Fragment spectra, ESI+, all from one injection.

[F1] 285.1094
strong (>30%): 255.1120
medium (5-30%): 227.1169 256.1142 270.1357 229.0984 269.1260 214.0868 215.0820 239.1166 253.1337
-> Best ion formula, uncertain: C15H18NaO4+. A better scan would help confirm this. Some main peaks are unassigned, so the spectrum may be mixed. Observed at 274 s.

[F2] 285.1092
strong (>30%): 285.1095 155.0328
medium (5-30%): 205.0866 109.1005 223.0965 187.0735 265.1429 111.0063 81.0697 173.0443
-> Best ion formula, uncertain: C15H18NaO4+. Observed at 277 s.
Peak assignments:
81.0697 C6H9+
109.1005 C8H13+
155.0328 C7H7O4+
187.0735 C10H12NaO2+
223.0965 C12H15O4+
285.1095 C15H18NaO4+ precursor

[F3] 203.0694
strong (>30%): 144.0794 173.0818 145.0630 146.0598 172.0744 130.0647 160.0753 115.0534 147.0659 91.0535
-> Best ion formula, uncertain: C12H11O3+. A better scan would help confirm this. Some main peaks are unassigned, so the spectrum may be mixed. Observed at 279 s.

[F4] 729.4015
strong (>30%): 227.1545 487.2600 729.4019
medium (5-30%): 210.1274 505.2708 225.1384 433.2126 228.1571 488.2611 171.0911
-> By mass alone: 171.0911 C11H11N2+. Candidate ion formulas, none certain: C33H57N6O12+, score 0.21. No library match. Observed at 281 s.

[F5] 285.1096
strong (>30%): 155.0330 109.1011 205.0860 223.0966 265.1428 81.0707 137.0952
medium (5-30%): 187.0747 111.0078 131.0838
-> Best ion formula, uncertain: C15H18NaO4+. Observed at 281 s.
Peak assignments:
81.0707 C6H9+
109.1011 C8H13+
111.0078 C5H3O3+
137.0952 C9H13O+
155.0330 C7H7O4+
187.0747 C12H11O2+
205.0860 C12H13O3+
223.0966 C12H15O4+

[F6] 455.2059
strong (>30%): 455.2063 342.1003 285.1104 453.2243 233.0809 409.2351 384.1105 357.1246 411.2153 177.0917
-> Best ion formula, uncertain: C26H31O7+. Observed at 283 s.

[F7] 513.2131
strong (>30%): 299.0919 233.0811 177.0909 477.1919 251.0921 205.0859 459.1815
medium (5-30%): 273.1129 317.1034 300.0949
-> Best ion formula, uncertain: C28H33O9+. A better scan would help confirm this. Observed at 287 s.
Chance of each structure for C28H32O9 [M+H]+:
Bisvertinolone, CC=CC=CC(=O)C1=C(O)C2(C)C3C(C(=O)C=CC=CC)=C(O)C(C)=C(O)C3(C)OC2(O)C(C)(O)C1=O 0.24
other 0.76
Peak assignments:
177.0909 C11H13O2+
205.0859 C12H13O3+
233.0811 C13H13O4+
251.0921 C13H15O5+
273.1129 C16H17O4+
299.0919 C17H15O5+
459.1815 C28H27O6+
477.1919 C28H29O7+

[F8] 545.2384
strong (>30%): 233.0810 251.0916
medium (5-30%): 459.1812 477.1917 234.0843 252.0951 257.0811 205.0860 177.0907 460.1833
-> Likely formula C29H36O10 ([M+H]+, ion C29H37O10+). Observed at 288 s.
Peak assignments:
177.0907 C11H13O2+
205.0860 C12H13O3+
233.0810 C13H13O4+
251.0916 C13H15O5+
257.0811 C15H13O4+
459.1812 C28H27O6+
477.1917 C28H29O7+

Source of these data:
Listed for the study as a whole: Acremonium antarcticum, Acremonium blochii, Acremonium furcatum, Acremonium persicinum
Instrument: impact HD
Preparation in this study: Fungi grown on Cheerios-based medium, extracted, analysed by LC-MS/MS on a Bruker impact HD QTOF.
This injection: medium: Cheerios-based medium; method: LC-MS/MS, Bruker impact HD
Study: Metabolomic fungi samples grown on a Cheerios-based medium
